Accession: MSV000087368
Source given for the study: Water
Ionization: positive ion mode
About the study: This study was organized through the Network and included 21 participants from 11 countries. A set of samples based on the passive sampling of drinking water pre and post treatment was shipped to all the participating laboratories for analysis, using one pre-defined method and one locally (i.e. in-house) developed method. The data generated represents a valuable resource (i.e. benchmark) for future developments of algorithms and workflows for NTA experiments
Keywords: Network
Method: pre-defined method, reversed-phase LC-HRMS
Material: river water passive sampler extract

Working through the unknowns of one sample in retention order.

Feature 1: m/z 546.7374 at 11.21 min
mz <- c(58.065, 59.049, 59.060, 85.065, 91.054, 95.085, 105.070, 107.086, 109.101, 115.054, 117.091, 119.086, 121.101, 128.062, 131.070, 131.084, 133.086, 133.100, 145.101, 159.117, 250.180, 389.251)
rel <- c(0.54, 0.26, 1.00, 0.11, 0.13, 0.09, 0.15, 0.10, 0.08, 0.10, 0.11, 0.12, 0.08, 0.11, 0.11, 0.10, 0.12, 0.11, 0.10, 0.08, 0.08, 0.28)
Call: Small ions: 159.117 C12H15+, 145.101 C11H13+, 131.070 C6H11O3+, 121.101 C9H13+, 119.086 C9H11+, 117.091 C6H13O2+, 115.054 C9H7+, 109.101 C8H13+, 107.086 C8H11+, 105.070 C8H9+, 95.085 C7H11+, 91.054 C7H7+, 85.065 C5H9O+, 59.060 C2H7N2+, 59.049 C3H7O+, 58.065 C3H8N+.

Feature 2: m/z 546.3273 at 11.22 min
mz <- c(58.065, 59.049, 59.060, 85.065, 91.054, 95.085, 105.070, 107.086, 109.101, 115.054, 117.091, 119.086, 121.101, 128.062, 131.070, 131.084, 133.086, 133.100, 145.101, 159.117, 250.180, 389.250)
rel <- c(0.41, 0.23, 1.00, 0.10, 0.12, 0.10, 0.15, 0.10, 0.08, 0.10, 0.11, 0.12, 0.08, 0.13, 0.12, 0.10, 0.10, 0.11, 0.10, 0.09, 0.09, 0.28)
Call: Small ions: 159.117 C12H15+, 145.101 C11H13+, 121.101 C9H13+, 119.086 C9H11+, 117.091 C6H13O2+, 115.054 C9H7+, 109.101 C8H13+, 107.086 C8H11+, 105.070 C8H9+, 95.085 C7H11+, 91.054 C7H7+, 85.065 C5H9O+, 59.060 C2H7N2+, 59.049 C3H7O+, 58.065 C3H8N+.

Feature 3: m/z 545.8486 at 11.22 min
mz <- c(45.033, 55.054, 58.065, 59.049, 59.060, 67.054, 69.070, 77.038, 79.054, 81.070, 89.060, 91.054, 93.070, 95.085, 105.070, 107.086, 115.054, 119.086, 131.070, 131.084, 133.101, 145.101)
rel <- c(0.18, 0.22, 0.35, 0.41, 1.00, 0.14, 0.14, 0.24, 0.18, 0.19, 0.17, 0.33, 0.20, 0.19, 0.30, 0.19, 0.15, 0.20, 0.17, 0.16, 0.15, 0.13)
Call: Small ions: 145.101 C11H13+, 131.070 C6H11O3+, 119.086 C9H11+, 115.054 C9H7+, 107.086 C8H11+, 105.070 C8H9+, 95.085 C7H11+, 93.070 C7H9+, 91.054 C7H7+, 89.060 C4H9O2+, 81.070 C6H9+, 79.054 C6H7+, 77.038 C6H5+, 69.070 C5H9+, 67.054 C5H7+, 59.060 C2H7N2+, 59.049 C3H7O+, 58.065 C3H8N+, 55.054 C4H7+, 45.033 C2H5O+. Possible markers: 91.054 (benzyl or tropylium), 89.060 (polyethylene glycol unit).

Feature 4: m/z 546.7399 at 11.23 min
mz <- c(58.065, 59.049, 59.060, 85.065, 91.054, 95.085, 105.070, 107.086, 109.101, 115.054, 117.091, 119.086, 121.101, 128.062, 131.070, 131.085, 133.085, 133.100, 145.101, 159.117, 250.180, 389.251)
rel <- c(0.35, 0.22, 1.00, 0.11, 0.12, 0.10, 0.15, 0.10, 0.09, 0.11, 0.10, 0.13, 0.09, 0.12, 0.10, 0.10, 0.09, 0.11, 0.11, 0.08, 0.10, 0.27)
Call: Small ions: 159.117 C12H15+, 145.101 C11H13+, 121.101 C9H13+, 119.086 C9H11+, 117.091 C6H13O2+, 115.054 C9H7+, 109.101 C8H13+, 107.086 C8H11+, 105.070 C8H9+, 95.085 C7H11+, 91.054 C7H7+, 85.065 C5H9O+, 59.060 C2H7N2+, 59.049 C3H7O+, 58.065 C3H8N+.

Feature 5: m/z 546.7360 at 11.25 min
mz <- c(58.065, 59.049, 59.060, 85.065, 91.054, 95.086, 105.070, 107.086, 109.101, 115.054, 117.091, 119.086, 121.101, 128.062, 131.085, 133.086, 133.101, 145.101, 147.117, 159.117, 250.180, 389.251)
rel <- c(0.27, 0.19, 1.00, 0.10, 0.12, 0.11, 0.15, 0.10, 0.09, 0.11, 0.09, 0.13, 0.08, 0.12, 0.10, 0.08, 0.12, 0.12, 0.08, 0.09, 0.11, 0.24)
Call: Small ions: 159.117 C12H15+, 147.117 C11H15+, 145.101 C11H13+, 121.101 C9H13+, 119.086 C9H11+, 117.091 C6H13O2+, 115.054 C9H7+, 109.101 C8H13+, 107.086 C8H11+, 105.070 C8H9+, 95.086 C7H11+, 91.054 C7H7+, 85.065 C5H9O+, 59.060 C2H7N2+, 59.049 C3H7O+, 58.065 C3H8N+.

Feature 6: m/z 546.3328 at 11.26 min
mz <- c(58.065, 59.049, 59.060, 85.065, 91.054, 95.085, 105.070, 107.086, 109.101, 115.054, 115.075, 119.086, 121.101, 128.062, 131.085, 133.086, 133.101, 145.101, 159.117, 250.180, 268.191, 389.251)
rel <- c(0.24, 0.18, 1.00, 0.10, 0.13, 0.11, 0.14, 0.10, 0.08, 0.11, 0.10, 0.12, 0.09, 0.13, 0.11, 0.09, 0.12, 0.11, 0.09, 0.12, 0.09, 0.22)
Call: Small ions: 159.117 C12H15+, 145.101 C11H13+, 131.085 C10H11+, 121.101 C9H13+, 119.086 C9H11+, 115.075 C6H11O2+, 115.054 C9H7+, 109.101 C8H13+, 107.086 C8H11+, 105.070 C8H9+, 95.085 C7H11+, 91.054 C7H7+, 85.065 C5H9O+, 59.060 C2H7N2+, 59.049 C3H7O+, 58.065 C3H8N+.

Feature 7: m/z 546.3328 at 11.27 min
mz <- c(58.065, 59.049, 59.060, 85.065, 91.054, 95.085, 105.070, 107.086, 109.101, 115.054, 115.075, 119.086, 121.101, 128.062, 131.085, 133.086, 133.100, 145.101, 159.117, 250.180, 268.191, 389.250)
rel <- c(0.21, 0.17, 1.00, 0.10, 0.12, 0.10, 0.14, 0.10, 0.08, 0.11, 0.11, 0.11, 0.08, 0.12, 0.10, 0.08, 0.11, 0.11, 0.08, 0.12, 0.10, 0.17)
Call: Small ions: 159.117 C12H15+, 145.101 C11H13+, 131.085 C10H11+, 121.101 C9H13+, 119.086 C9H11+, 115.075 C6H11O2+, 115.054 C9H7+, 109.101 C8H13+, 107.086 C8H11+, 105.070 C8H9+, 95.085 C7H11+, 91.054 C7H7+, 85.065 C5H9O+, 59.060 C2H7N2+, 59.049 C3H7O+, 58.065 C3H8N+.

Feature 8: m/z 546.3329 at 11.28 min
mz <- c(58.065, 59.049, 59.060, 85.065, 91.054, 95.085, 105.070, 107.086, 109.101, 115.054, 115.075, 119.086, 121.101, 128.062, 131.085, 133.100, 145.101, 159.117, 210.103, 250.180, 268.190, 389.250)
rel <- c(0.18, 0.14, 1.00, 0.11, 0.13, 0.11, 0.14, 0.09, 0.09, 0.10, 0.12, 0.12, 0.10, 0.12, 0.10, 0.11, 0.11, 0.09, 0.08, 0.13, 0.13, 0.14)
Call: Small ions: 159.117 C12H15+, 145.101 C11H13+, 131.085 C10H11+, 121.101 C9H13+, 119.086 C9H11+, 115.075 C6H11O2+, 115.054 C9H7+, 109.101 C8H13+, 107.086 C8H11+, 105.070 C8H9+, 95.085 C7H11+, 91.054 C7H7+, 85.065 C5H9O+, 59.060 C2H7N2+, 59.049 C3H7O+, 58.065 C3H8N+.

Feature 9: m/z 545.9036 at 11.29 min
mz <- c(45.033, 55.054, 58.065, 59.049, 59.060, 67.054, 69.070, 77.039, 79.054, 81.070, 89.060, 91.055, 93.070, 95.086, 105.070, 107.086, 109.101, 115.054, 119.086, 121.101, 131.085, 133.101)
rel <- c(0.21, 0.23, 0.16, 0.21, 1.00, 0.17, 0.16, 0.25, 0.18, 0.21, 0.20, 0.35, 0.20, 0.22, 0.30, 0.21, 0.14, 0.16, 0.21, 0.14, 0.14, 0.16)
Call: Small ions: 131.085 C10H11+, 121.101 C9H13+, 119.086 C9H11+, 115.054 C9H7+, 109.101 C8H13+, 107.086 C8H11+, 105.070 C8H9+, 95.086 C7H11+, 93.070 C7H9+, 91.055 C7H7+, 89.060 C4H9O2+, 81.070 C6H9+, 79.054 C6H7+, 77.039 C6H5+, 69.070 C5H9+, 67.054 C5H7+, 59.060 C2H7N2+, 59.049 C3H7O+, 58.065 C3H8N+, 55.054 C4H7+, 45.033 C2H5O+. Possible markers: 91.055 (benzyl or tropylium), 89.060 (polyethylene glycol unit).

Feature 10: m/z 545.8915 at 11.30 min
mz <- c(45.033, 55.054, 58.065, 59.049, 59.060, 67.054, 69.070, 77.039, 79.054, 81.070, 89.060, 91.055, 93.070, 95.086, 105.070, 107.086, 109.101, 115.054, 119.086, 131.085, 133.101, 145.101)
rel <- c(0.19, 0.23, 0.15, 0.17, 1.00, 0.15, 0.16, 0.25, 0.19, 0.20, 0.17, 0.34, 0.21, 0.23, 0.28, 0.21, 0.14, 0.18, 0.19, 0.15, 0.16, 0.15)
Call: Small ions: 145.101 C11H13+, 131.085 C10H11+, 119.086 C9H11+, 115.054 C9H7+, 109.101 C8H13+, 107.086 C8H11+, 105.070 C8H9+, 95.086 C7H11+, 93.070 C7H9+, 91.055 C7H7+, 89.060 C4H9O2+, 81.070 C6H9+, 79.054 C6H7+, 77.039 C6H5+, 69.070 C5H9+, 67.054 C5H7+, 59.060 C2H7N2+, 59.049 C3H7O+, 58.065 C3H8N+, 55.054 C4H7+, 45.033 C2H5O+. Possible markers: 91.055 (benzyl or tropylium), 89.060 (polyethylene glycol unit).

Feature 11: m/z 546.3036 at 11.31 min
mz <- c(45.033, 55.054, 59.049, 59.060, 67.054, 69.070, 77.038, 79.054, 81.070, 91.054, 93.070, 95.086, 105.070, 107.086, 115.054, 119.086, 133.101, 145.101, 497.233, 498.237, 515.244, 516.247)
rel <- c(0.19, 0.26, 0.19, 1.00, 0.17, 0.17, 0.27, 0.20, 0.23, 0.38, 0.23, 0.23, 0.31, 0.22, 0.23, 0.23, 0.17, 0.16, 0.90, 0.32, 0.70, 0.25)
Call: Small ions: 145.101 C11H13+, 119.086 C9H11+, 115.054 C9H7+, 107.086 C8H11+, 105.070 C8H9+, 95.086 C7H11+, 93.070 C7H9+, 91.054 C7H7+, 81.070 C6H9+, 79.054 C6H7+, 77.038 C6H5+, 69.070 C5H9+, 67.054 C5H7+, 59.060 C2H7N2+, 59.049 C3H7O+, 55.054 C4H7+, 45.033 C2H5O+. Possible markers: 91.054 (benzyl or tropylium).

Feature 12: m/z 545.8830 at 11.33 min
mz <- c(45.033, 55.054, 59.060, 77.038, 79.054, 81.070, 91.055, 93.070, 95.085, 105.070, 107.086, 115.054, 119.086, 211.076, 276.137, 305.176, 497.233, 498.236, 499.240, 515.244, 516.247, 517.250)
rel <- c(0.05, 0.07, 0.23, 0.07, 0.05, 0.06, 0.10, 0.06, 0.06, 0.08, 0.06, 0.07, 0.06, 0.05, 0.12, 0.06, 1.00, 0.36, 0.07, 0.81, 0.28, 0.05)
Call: Small ions: 119.086 C9H11+, 115.054 C9H7+, 107.086 C8H11+, 105.070 C8H9+, 95.085 C7H11+, 93.070 C7H9+, 91.055 C7H7+, 81.070 C6H9+, 79.054 C6H7+, 77.038 C6H5+, 59.060 C2H7N2+, 55.054 C4H7+, 45.033 C2H5O+.

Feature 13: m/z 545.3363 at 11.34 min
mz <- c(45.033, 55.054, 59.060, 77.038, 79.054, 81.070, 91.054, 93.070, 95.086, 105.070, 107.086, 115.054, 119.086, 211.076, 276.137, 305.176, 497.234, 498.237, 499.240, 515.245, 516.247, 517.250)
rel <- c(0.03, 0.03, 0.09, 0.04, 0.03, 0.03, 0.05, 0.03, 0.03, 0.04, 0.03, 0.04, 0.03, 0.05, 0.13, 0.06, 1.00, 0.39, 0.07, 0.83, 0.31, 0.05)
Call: Small ions: 91.054 C7H7+, 59.060 C2H7N2+.

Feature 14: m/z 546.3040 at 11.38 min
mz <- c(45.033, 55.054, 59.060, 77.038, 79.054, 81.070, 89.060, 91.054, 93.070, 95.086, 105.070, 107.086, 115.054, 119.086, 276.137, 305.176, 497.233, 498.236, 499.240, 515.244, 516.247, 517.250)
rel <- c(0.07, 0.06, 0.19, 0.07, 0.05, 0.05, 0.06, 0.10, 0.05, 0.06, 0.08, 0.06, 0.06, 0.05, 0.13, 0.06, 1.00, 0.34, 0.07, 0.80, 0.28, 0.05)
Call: Small ions: 119.086 C9H11+, 115.054 C9H7+, 107.086 C8H11+, 105.070 C8H9+, 95.086 C7H11+, 93.070 C7H9+, 91.054 C7H7+, 89.060 C4H9O2+, 81.070 C6H9+, 77.038 C6H5+, 59.060 C2H7N2+, 55.054 C4H7+, 45.033 C2H5O+.

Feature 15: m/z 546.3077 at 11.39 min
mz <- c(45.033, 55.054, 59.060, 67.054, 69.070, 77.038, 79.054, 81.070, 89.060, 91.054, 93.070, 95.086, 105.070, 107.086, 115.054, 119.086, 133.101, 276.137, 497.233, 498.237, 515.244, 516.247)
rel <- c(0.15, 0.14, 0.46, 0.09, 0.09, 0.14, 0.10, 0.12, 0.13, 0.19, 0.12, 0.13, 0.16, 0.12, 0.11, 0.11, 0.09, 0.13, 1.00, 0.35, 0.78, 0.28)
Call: Small ions: 119.086 C9H11+, 115.054 C9H7+, 107.086 C8H11+, 105.070 C8H9+, 95.086 C7H11+, 93.070 C7H9+, 91.054 C7H7+, 89.060 C4H9O2+, 81.070 C6H9+, 79.054 C6H7+, 77.038 C6H5+, 69.070 C5H9+, 67.054 C5H7+, 59.060 C2H7N2+, 55.054 C4H7+, 45.033 C2H5O+. Possible markers: 91.054 (benzyl or tropylium).
